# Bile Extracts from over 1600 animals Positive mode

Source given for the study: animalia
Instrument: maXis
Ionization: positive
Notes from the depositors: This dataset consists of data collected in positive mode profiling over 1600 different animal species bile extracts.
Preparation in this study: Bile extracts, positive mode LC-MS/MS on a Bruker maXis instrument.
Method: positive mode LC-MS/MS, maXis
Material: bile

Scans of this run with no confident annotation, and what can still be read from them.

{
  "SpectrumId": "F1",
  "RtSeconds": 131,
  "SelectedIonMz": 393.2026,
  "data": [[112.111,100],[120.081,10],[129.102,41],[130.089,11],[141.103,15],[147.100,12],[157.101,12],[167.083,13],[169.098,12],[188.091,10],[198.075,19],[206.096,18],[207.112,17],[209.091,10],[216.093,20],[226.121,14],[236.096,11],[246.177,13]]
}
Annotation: Small ions: 157.101 C12H13+, 141.103 C7H13N2O+, 120.081 C8H10N+, 112.111 C7H14N+.

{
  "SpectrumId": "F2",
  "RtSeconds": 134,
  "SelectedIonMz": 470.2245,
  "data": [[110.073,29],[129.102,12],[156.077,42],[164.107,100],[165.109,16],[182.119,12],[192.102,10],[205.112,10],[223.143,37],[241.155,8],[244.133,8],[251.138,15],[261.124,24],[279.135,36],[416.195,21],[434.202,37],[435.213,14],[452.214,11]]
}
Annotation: Mass differences fit H2O to 452.214, 2 H2O to 434.202, 3 H2O to 416.195.

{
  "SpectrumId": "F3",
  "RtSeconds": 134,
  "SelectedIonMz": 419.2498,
  "data": [[110.076,13],[116.071,75,"C5H10NO2+"],[129.102,20,"C6H13N2O+"],[132.103,15,"C6H14NO2+"],[143.080,33],[155.118,22,"C8H15N2O+"],[161.094,61],[171.078,100],[172.071,17,"C6H10N3O3+"],[173.129,54,"C8H17N2O2+"],[183.110,20],[189.087,70,"C7H13N2O4+"],[201.125,29,"C9H17N2O3+"],[215.104,14,"C9H15N2O4+"],[231.169,33,"C11H23N2O3+"],[242.153,20,"C16H20NO+"],[270.148,23,"C17H20NO2+"],[321.143,19]]
}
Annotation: Tentatively CC(C)CC(NC(=O)C(NC(=O)C(NC(=O)C(N)CO)C(C)O)C(C)C)C(=O)O or a related isomer (C18H34N4O7, [M+H]+). Estimated probability 0.50.
Ranked candidates for C18H34N4O7 [M+H]+: CC(C)CC(NC(=O)C(NC(=O)C(NC(=O)C(N)CO)C(C)O)C(C)C)C(=O)O: 0.14; CCC(C)C(NC(=O)C(NC(=O)C(NC(=O)C(N)CO)C(C)O)C(C)C)C(=O)O (in silico): 0.04; other: 0.82

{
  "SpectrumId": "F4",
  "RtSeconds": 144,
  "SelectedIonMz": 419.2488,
  "data": [[98.060,17,"C5H8NO+"],[116.070,68,"C5H10NO2+"],[132.102,17,"C6H14NO2+"],[143.081,32,"C6H11N2O2+"],[156.078,12],[161.092,62,"C6H13N2O3+"],[171.077,100,"C7H11N2O3+"],[173.128,62,"C8H17N2O2+"],[183.114,13,"C9H15N2O2+"],[187.071,14,"C7H11N2O4+"],[187.110,14],[188.081,12,"C10H10N3O+"],[189.087,69,"C7H13N2O4+"],[201.123,11,"C9H17N2O3+"],[203.138,12,"C9H19N2O3+"],[231.170,59,"C11H23N2O3+"],[242.152,22,"C16H20NO+"],[270.142,40]]
}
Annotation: Tentatively CC(C)CC(NC(=O)C(NC(=O)C(NC(=O)C(N)CO)C(C)O)C(C)C)C(=O)O or a related isomer (C18H34N4O7, [M+H]+). Estimated probability 0.51.
Ranked candidates for C18H34N4O7 [M+H]+: CC(C)CC(NC(=O)C(NC(=O)C(NC(=O)C(N)CO)C(C)O)C(C)C)C(=O)O: 0.15; CCC(C)C(NC(=O)C(NC(=O)C(NC(=O)C(N)CO)C(C)O)C(C)C)C(=O)O (in silico): 0.04; other: 0.81

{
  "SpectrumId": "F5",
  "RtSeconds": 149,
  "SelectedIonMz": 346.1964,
  "data": [[110.070,10,"C5H8N3+"],[115.088,5],[129.101,5],[141.103,7,"C7H13N2O+"],[156.099,8],[159.092,4],[166.061,6,"C7H8N3O2+"],[183.114,9,"C9H15N2O2+"],[184.098,5],[187.110,13],[188.069,24,"C11H10NO2+"],[201.123,100,"C9H17N2O3+"],[202.129,9],[205.096,10],[229.119,7,"C10H17N2O4+"],[237.134,12,"C10H21O6+"],[247.130,7,"C10H19N2O5+ (C5H9NO lost)"],[276.136,4]]
}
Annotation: C15H28N3O6+; most likely C15H27N3O6 as [M+H]+. No structure assigned. Estimated probability 0.87.

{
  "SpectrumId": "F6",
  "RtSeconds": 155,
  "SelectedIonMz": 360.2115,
  "data": [[102.042,8],[102.058,14],[110.071,23,"C5H8N3+"],[120.076,12,"C3H10N3O2+"],[129.101,8,"C6H13N2O+"],[130.084,10],[132.104,33],[183.112,19,"C9H15N2O2+"],[197.129,100,"C10H17N2O2+"],[198.132,13],[200.092,7,"C9H14NO4+"],[201.123,96,"C9H17N2O3+"],[202.125,8],[215.138,19,"C10H19N2O3+"],[216.141,7],[229.125,10],[243.133,71,"C11H19N2O4+"],[244.133,10,"C15H18NO2+"]]
}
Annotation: C16H30N3O6+; most likely C16H29N3O6 as [M+H]+. No structure assigned. Estimated probability 0.71.

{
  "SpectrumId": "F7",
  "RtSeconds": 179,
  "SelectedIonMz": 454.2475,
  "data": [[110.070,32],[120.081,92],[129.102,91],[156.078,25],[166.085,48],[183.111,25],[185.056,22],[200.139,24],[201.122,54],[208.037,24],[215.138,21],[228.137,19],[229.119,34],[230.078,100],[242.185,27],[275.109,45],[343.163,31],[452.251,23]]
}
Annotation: Small ions: 120.081 C8H10N+. Often a marker: 120.081 (phenylalanine immonium); isomers are possible.

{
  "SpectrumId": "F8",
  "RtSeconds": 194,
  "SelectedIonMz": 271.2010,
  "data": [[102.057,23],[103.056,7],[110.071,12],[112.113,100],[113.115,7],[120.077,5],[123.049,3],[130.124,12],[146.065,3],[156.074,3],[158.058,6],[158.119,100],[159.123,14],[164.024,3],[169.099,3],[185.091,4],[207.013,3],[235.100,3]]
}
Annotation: Best ion formula, uncertain: C14H27N2O3+. Another ion of the same compound would help confirm this.
